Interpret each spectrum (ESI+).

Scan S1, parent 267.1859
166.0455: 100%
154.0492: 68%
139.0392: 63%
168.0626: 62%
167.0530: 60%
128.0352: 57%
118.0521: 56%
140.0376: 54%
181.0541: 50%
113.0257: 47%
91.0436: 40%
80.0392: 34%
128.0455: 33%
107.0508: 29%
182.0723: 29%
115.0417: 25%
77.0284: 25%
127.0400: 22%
Tentative composition C18H23N2+. This scan alone may not settle the call. Some main peaks are unassigned, so the spectrum may be mixed. RT = 1.8 min

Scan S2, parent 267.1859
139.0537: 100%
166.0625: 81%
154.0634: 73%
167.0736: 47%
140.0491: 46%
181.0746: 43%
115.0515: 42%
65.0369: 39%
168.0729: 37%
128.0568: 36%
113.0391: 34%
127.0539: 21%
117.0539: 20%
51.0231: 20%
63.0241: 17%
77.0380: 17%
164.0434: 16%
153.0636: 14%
Likely calcium adduct ion: CaC14H29NO+. Confidence 0.55. RT = 1.8 min

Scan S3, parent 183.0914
51.0225: 100% C4H3+
127.0527: 80% C10H7+ loss of C2H4N2
78.0433: 69%
139.0563: 54%
77.0361: 50%
63.0214: 49% C5H3+
65.0365: 45%
89.0373: 43% C7H5+ loss of C5H6N2
75.0221: 42%
74.0141: 40%
102.0466: 39%
87.0215: 31%
129.0493: 31%
53.0373: 30% C4H5+
140.0480: 28% C10H6N+ loss of C2H5N
113.0357: 28%
88.0291: 27%
114.0406: 26%
Likely formula C12H10N2 ([M+H]+, ion C12H11N2+). This scan alone may not settle the call. Confidence 0.92. RT = 1.8 min.
Candidates for C12H10N2 [M+H]+, with the chance of each: 5,10-dihydrophenazine, c1ccc2c(c1)Nc1ccccc1N2 0.07; 9H-carbazol-3-amine, Nc1ccc2[nH]c3ccccc3c2c1 0.05; other 0.88

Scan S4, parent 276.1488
115.0543: 100% C9H7+
140.0486: 88% C10H6N+
193.0761: 58% C13H9N2+ loss of C5H9N
167.0576: 51%
65.0403: 35%
55.0553: 32% C4H7+
166.0599: 31%
192.0639: 27%
195.0915: 20% C13H11N2+ loss of C5H7N
168.0654: 18%
67.0531: 18% C5H7+
89.0346: 18%
219.0841: 18%
141.0510: 16%
194.0719: 15% C12H8N3+ loss of C6H10
245.0869: 14%
88.0170: 14%
242.0795: 13%
[2M+NH4]+ of C9H7N; best candidate, uncertain: Quinoline, c1ccc2ncccc2c1. This ion alone may not settle the call. Confidence 0.54. RT = 1.7 min

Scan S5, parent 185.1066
80.0480: 100% C5H6N+
65.0375: 72% C5H5+
66.0443: 57%
53.0390: 46% C4H5+
139.0541: 39% C11H7+ loss of CH6N2
89.0353: 37%
77.0381: 35% C6H5+
51.0234: 33% C4H3+
115.0510: 31%
140.0526: 26%
81.0544: 24%
63.0218: 24% C5H3+
113.0391: 23% C9H5+ loss of C3H8N2
90.0412: 23%
107.0657: 22%
66.0356: 18%
91.0513: 14%
78.0316: 14%
Likely formula C12H12N2 ([M+H]+, ion C12H13N2+). This scan alone may not settle the call. Confidence 0.93. RT = 1.9 min.
Candidates for C12H12N2 [M+H]+, with the chance of each: N-Phenyl-1,4-benzenediamine, Nc1ccc(Nc2ccccc2)cc1 0.13; 2-N-phenylbenzene-1,2-diamine, Nc1ccccc1Nc1ccccc1 0.06; other 0.81

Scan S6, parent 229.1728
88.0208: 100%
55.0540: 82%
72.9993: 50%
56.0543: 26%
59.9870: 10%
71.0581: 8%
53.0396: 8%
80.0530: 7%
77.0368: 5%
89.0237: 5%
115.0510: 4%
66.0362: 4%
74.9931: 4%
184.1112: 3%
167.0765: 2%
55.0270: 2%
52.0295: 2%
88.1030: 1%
Formula candidates: C12H25N2S+ (score 0.70, explains 54%). The first would be C12H24N2S as [M+H]+. If C12H25N2S+: main product ions: 88.0208 C3H6NS+, 77.0368 C6H5+, 55.0540 C4H7+, 53.0396 C4H5+. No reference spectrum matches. RT = 1.7 min

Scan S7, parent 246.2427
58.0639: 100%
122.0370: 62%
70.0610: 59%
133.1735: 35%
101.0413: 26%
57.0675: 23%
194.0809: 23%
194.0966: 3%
Tentative composition C14H32NO2+. Some main peaks are unassigned, so the spectrum may be mixed. RT = 1.7 min

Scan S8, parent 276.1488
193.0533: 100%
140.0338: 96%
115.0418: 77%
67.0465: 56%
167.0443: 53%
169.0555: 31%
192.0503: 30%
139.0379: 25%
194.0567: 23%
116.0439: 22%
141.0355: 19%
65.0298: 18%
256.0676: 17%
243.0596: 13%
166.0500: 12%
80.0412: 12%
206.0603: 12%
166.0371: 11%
Tentative composition C18H18N3+. This ion alone may not settle the call. Some main peaks are unassigned, so the spectrum may be mixed. RT = 1.6 min

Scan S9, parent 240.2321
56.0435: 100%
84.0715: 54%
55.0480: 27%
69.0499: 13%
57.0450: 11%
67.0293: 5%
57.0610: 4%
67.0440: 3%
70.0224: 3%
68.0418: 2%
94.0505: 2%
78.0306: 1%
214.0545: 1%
Composition C15H30NO+; not identified further. This scan alone may not settle the call. Some main peaks are unassigned, so the spectrum may be mixed. RT = 1.8 min

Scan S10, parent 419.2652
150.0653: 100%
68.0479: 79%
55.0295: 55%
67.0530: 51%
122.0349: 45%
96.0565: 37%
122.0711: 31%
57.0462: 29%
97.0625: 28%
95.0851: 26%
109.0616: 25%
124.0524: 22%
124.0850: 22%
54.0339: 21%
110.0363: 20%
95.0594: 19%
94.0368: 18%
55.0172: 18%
Fragments with one fitting formula: 55.0295 C2H3N2+, 55.0172 C3H3O+, 54.0339 C3H4N+. Formula: undetermined. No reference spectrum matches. RT = 1.8 min

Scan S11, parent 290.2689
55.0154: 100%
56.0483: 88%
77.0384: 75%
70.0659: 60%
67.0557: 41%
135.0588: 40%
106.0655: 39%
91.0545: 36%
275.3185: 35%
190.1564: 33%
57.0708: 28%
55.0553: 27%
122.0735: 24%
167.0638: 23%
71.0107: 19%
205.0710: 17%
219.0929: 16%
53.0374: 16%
Tentative composition C16H36NO3+. This scan alone may not settle the call. RT = 1.7 min

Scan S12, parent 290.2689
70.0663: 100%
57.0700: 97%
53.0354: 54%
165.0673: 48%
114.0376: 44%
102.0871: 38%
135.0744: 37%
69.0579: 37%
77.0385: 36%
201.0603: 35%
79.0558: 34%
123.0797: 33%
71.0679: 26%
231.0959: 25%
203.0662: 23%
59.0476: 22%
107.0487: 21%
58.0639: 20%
Composition C16H36NO3+; not identified further. This scan alone may not settle the call. RT = 1.7 min

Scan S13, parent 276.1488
140.0482: 100% C10H6N+
115.0539: 98% C9H7+
193.0736: 96% C13H9N2+ loss of C5H9N
169.0744: 48% C11H9N2+
194.0784: 42%
141.0530: 37%
192.0641: 36%
167.0588: 34% C11H7N2+
166.0648: 32% C12H8N+
67.0532: 29% C5H7+
168.0672: 25%
139.0530: 25% C11H7+
63.0210: 24%
206.0820: 22%
164.0489: 14%
220.0924: 14%
116.0570: 14%
242.0739: 14%
[2M+NH4]+ of C9H7N; best candidate, uncertain: Quinoline, c1ccc2ncccc2c1. This ion alone may not settle the call. Confidence 0.61. RT = 1.6 min

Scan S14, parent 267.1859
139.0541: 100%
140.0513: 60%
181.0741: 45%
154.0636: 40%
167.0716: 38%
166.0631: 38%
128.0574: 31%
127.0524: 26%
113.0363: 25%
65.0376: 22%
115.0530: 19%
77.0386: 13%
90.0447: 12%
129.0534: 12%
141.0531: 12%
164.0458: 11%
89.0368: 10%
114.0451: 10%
Likely calcium adduct ion: CaC14H29NO+. Confidence 0.55. RT = 1.8 min

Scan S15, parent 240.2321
56.0489: 100% C3H6N+
84.0802: 47% C5H10N+
55.0541: 23% C4H7+
69.0585: 8%
57.0533: 7%
85.0829: 6%
70.0612: 5%
77.0352: 4%
65.0410: 3%
57.0670: 2%
82.0632: 2%
58.0523: 1%
Likely formula C15H29NO ([M+H]+, ion C15H30NO+). Confidence 0.82. RT = 1.8 min

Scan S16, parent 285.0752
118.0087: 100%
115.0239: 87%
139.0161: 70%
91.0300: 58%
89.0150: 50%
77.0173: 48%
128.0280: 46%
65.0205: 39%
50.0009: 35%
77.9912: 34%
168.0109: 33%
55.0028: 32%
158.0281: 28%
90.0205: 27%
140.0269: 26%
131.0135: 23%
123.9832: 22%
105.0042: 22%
Composition C16H13O5+; not identified further. This scan alone may not settle the call. Some main peaks are unassigned, so the spectrum may be mixed. RT = 1.5 min

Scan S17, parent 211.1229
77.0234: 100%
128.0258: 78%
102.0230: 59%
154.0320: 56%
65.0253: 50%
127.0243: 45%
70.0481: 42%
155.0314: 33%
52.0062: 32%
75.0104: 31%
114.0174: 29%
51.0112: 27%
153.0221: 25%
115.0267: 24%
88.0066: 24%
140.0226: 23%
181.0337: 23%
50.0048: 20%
Composition C14H15N2+; not identified further. This scan alone may not settle the call. Some main peaks are unassigned, so the spectrum may be mixed. RT = 1.4 min

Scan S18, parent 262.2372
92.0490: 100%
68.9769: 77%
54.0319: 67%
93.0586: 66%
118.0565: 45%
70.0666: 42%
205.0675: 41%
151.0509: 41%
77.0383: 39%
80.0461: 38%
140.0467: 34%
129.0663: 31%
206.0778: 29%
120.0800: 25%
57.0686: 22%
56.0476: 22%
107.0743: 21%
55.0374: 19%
Composition C14H32NO3+; not identified further. This scan alone may not settle the call. RT = 1.4 min

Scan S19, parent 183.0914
77.0365: 100%
51.0224: 82% C4H3+
89.0365: 75%
63.0224: 46% C5H3+
65.0356: 32%
53.0381: 31% C4H5+
74.0119: 29%
139.0536: 29% C11H7+ loss of CH4N2
113.0387: 26% C9H5+ loss of C3H6N2
140.0503: 26% C10H6N+ loss of C2H5N
101.0380: 23% C8H5+ loss of C4H6N2
128.0493: 21% C9H6N+ loss of C3H5N
87.0219: 19%
128.0604: 19%
154.0624: 18%
75.0233: 18%
50.0145: 17%
127.0529: 17% C10H7+ loss of C2H4N2
Likely formula C12H10N2 ([M+H]+, ion C12H11N2+). Confidence 0.96. RT = 1.8 min

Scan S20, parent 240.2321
56.0494: 100% C3H6N+
84.0793: 28% C5H10N+
55.0536: 13% C4H7+
53.0377: 9% C4H5+
69.0582: 6%
100.0292: 4%
68.0504: 4% C4H6N+
67.0533: 3%
58.0742: 2%
57.0492: 2%
215.9113: 2%
91.0515: 1%
Likely formula C15H29NO ([M+H]+, ion C15H30NO+). Confidence 0.81. RT = 1.9 min

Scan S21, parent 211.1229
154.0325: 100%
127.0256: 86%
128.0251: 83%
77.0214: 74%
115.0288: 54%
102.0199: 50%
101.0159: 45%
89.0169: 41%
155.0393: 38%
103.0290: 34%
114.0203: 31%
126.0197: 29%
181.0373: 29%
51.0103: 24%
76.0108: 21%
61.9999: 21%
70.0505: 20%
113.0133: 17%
Composition C14H15N2+; not identified further. This scan alone may not settle the call. Some main peaks are unassigned, so the spectrum may be mixed. RT = 1.4 min

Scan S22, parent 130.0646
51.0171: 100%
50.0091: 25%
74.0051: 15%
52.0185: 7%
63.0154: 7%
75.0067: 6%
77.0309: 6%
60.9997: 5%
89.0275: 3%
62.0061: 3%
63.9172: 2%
Tentative composition C9H8N+. Some main peaks are unassigned, so the spectrum may be mixed. RT = 1.5 min

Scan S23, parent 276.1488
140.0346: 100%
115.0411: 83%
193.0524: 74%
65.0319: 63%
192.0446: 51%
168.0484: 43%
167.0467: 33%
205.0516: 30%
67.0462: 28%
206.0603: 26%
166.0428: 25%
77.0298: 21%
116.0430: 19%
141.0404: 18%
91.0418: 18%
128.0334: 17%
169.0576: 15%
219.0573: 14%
Tentative composition C18H18N3+. This ion alone may not settle the call. Some main peaks are unassigned, so the spectrum may be mixed. RT = 1.7 min

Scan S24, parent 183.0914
80.0491: 100% C5H6N+
51.0218: 98% C4H3+
77.0373: 91% C6H5+
89.0372: 89% C7H5+ loss of C5H6N2
140.0532: 49%
138.0449: 48%
128.0482: 48% C9H6N+ loss of C3H5N
63.0227: 47% C5H3+
139.0487: 45%
53.0400: 45% C4H5+
102.0441: 40%
127.0510: 36%
114.0455: 34%
113.0382: 32% C9H5+ loss of C3H6N2
78.0334: 32% C5H4N+
76.0269: 32%
153.0529: 26%
116.0476: 25% C8H6N+ loss of C4H5N
Likely formula C12H10N2 ([M+H]+, ion C12H11N2+). This scan alone may not settle the call. Confidence 0.92. RT = 1.8 min.
Candidates for C12H10N2 [M+H]+, with the chance of each: 5,10-dihydrophenazine, c1ccc2c(c1)Nc1ccccc1N2 0.07; 9H-carbazol-3-amine, Nc1ccc2[nH]c3ccccc3c2c1 0.05; other 0.88

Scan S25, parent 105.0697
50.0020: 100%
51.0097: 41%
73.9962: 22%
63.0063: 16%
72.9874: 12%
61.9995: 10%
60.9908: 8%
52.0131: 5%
Tentative composition C8H9+. Some main peaks are unassigned, so the spectrum may be mixed. RT = 1.5 min

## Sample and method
Sample origin: Antarctic bacteria
Instrument: Agilent QTOF
Sample metadata: medium: IMA; treatment: lipopolysaccharide (LPS)
Dataset: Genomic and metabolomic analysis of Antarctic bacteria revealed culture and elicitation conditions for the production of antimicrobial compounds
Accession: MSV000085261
